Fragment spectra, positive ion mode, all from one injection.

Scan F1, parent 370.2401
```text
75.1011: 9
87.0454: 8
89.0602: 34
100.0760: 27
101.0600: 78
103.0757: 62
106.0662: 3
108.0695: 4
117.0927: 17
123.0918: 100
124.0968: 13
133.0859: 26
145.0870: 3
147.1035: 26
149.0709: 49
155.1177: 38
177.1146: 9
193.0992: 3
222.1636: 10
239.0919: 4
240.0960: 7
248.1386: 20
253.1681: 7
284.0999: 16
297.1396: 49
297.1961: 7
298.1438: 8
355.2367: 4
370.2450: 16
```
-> Ion formula probably C16H36NO8+. This scan alone may not settle the call. It comes off at 2.5 min.

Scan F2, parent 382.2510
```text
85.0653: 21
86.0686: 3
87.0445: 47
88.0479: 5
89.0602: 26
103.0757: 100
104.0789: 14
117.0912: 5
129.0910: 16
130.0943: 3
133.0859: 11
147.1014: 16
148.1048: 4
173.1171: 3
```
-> By mass alone: 89.0602 C4H9O2+, 87.0445 C4H7O2+. It comes off at 3.2 min.

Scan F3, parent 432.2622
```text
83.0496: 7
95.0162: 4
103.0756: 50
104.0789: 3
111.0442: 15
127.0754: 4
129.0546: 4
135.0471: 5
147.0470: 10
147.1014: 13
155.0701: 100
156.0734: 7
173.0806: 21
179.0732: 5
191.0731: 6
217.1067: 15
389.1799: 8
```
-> Ion formula probably C22H34N5O4+. Another ion of the same compound would help confirm this. (p = 0.61). It comes off at 2.7 min.
Annotated peaks: 191.0731: C11H11O3+ | 173.0806: C8H13O4+ | 147.1014: C7H15O3+ | 129.0546: C6H9O3+ | 127.0754: C7H11O2+ | 111.0442: C6H7O2+ | 103.0756: C5H11O2+ | 83.0496: C5H7O+

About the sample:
Source: Homo sapiens
MS platform: Q Exactive
Preparation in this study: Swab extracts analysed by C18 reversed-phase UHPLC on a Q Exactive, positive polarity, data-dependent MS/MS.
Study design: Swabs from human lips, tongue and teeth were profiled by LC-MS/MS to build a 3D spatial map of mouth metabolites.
Method: C18 RP-UHPLC, Q Exactive, positive mode
Material: mouth swab
Dataset: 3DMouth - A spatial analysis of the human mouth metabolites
